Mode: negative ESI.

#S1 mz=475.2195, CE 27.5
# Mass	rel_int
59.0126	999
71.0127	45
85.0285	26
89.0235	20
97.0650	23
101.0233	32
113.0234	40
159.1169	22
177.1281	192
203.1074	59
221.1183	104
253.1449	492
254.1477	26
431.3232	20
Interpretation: Ion formula probably C22H35O11-.

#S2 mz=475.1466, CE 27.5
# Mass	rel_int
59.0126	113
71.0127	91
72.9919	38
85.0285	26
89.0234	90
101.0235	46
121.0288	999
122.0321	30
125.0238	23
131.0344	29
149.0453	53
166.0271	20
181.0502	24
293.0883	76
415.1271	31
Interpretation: Ranked ion formulas (unconfirmed): C21H23N4O9- (score 0.16, explains 92%). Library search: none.

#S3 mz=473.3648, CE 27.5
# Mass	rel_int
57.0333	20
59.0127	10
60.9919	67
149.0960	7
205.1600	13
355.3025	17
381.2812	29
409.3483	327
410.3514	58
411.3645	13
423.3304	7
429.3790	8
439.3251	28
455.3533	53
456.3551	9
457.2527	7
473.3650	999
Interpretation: Precursor loses CH2O2 + H2O to 409.3483. Ranked ion formulas (unconfirmed): C30H49O4- (score 0.78, explains 43%). Under C30H49O4-: peaks explained: 455.3533 C30H47O3-, 409.3483 C29H45O-, 355.3025 C25H39O-. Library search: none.

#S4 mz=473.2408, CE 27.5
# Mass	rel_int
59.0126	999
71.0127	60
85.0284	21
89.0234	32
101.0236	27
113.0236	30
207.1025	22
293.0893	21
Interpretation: Ranked ion formulas (unconfirmed): C24H33N4O6- (score 0.20, explains 89%). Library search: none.

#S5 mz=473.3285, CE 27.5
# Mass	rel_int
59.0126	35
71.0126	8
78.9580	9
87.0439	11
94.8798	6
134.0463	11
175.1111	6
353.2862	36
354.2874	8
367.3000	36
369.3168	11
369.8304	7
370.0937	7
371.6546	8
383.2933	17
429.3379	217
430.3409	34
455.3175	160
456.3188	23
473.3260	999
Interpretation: Ranked ion formulas (unconfirmed): C29H45O5- (score 0.70, explains 47%). Under C29H45O5-: peaks explained: 455.3175 C29H43O4-, 429.3379 C28H45O3-, 369.3168 C26H41O-, 367.3000 C26H39O-, 353.2862 C25H37O-. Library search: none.

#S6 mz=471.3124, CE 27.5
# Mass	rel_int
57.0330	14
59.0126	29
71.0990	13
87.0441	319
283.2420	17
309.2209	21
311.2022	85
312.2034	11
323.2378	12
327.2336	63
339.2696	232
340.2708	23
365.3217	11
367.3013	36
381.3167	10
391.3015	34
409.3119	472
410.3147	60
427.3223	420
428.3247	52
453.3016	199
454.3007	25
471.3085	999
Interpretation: Precursor loses H2O to 453.3016, CO2 to 427.3223, C5H8O4 to 339.2696. No confident formula. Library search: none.

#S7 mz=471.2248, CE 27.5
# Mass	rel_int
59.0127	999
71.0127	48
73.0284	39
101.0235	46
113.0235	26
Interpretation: Ranked ion formulas (unconfirmed): C24H31N4O6- (score 0.24, explains 96%). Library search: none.

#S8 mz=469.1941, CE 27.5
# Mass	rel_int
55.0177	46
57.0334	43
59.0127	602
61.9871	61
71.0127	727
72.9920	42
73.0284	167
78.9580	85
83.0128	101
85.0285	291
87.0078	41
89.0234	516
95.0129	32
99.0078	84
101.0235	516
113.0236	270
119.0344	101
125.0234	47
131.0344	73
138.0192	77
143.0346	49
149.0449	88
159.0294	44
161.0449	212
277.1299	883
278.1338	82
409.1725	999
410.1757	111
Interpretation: Ranked ion formulas (unconfirmed): C20H29N4O9- (score 0.10, explains 85%). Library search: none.

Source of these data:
Organism listed for the study: Lespedeza thunbergii subsp. Formosa
Instrument: Q Exactive
Dataset: Reference metabolome of Lespedeza thunbergii subsp. Formosa, several tissues, redundant spectra removed
